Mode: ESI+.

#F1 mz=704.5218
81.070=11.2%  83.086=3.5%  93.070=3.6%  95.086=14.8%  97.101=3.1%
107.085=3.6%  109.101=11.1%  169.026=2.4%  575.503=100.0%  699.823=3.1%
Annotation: Tentatively CCCCCC=CCC=CCCCCCCCC(=O)OC(COC(=O)CCCCCCCCCCCCCCC)COP(=O)(O)OC or a related isomer (C38H71O8P, [M+NH4]+). Class: Glycerophospholipids. Observed at 6.6 min.
Structure candidates for C38H71O8P [M+NH4]+, most likely first: 54% CCCCCC=CCC=CCCCCCCCC(=O)OC(COC(=O)CCCCCCCCCCCCCCC)COP(=O)(O)OC; 4% CCCCCC=CCC=CCCCCCCCC(=O)OCC(COP(=O)(O)OC)OC(=O)CCCCCCCCCCCCCCC (in silico); 3% CCCCCC=CCCCCCCCC(=O)OCC(COP(=O)(O)OC)OC(=O)CCCCCCCC=CCCCCCCCCC; 39% not listed

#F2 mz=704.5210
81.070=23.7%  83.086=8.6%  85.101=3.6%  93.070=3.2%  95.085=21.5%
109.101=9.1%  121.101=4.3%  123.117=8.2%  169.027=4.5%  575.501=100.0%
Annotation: The ion is C38H75NO8P+. Observed at 7.0 min.

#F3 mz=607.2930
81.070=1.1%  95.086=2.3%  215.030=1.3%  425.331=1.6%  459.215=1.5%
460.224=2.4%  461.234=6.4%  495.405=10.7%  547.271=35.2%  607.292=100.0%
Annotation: Mass differences fit C2H4O2 to 547.271, C6H10O4 to 461.234. Peaks explained: 547.271 C34H35N4O3+, 460.224 C27H30N3O4+, 95.086 C7H11+. Tentative composition C36H39N4O5+. Class: Tetrapyrroles and derivatives. Observed at 5.5 min.
Structure candidates for C36H38N4O5 [M+H]+, most likely first: 9% C=CC1=C(C)c2cc3nc(c4c5[nH]c(cc6[nH]c(cc1n2)c(C)c6CC)c(C)c5C(=O)OC(=O)C4)C(CCCOC(C)=O)C3C; 6% C=Cc1c(C)c2cc3c(C=C)c(C)c(cc4nc(cc5nc(cc1[nH]2)C(C)=C5CCC(=O)O)C(CCC(=O)O)=C4C)n3CCO; 4% C=CC1=C(C)c2cc3[nH]c(cc4c(CCC(=O)O)c(C)c(cc5nc(cc1n2)C(C)=C5C=C)n4CCO)c(CCC(=O)O)c3C; 81% not listed

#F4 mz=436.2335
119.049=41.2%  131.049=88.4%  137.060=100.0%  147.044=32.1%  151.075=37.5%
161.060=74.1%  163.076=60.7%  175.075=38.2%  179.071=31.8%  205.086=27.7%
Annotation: Main product ions: 161.060 C10H9O2+, 137.060 C8H9O2+, 131.049 C9H7O+. Tentative composition C23H34NO7+. Observed at 3.1 min.

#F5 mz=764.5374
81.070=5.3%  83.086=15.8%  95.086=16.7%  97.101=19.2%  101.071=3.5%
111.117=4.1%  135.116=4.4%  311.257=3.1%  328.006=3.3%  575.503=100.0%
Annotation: By mass alone: 97.101 C7H13+, 95.086 C7H11+, 83.086 C6H11+, 81.070 C6H9+. Observed at 7.7 min.

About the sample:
Source: Cucumis melo
Acquired on: Q Exactive
Material: stem 1
Treatment: uninoculated control
Dataset: bacterized plants
Tags: Bacterized plants
